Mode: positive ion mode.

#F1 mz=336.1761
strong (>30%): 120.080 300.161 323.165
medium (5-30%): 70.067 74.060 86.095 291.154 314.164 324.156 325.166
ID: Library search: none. No confident formula. Small ions: 74.060 C3H8NO+. Elutes at 4.9 min.

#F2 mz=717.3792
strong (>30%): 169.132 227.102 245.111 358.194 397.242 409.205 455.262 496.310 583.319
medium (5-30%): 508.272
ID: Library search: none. No confident formula. Elutes at 4.9 min.

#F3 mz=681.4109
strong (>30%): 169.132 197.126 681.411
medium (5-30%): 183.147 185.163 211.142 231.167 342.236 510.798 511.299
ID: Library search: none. No confident formula. Elutes at 4.8 min.

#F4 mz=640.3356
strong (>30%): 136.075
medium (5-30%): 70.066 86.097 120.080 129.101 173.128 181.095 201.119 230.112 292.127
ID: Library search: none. No confident formula. Small ions: 86.097 C5H12N+, 70.066 C4H8N+. Elutes at 5.0 min.

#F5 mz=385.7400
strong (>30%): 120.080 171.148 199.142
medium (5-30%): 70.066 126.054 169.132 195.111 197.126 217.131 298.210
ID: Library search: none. No confident formula. Small ions: 70.066 C4H8N+. Elutes at 4.8 min.

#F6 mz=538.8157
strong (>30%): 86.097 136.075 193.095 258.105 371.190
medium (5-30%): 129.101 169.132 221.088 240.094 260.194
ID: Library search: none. No confident formula. Small ions: 86.097 C5H12N+. Elutes at 4.7 min.

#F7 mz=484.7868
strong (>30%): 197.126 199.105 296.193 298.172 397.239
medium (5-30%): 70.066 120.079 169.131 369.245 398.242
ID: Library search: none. No confident formula. Small ions: 70.066 C4H8N+. Elutes at 4.9 min.

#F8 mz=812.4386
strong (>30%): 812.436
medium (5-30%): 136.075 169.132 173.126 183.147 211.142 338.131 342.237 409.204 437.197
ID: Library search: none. No confident formula. Elutes at 5.1 min.

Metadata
Source given for the study: food metagenome
Mass spectrometer: maXis
Run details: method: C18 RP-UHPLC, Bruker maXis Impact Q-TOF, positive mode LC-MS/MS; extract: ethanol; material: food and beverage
Dataset: Global Foodomics dataset 3500
Repository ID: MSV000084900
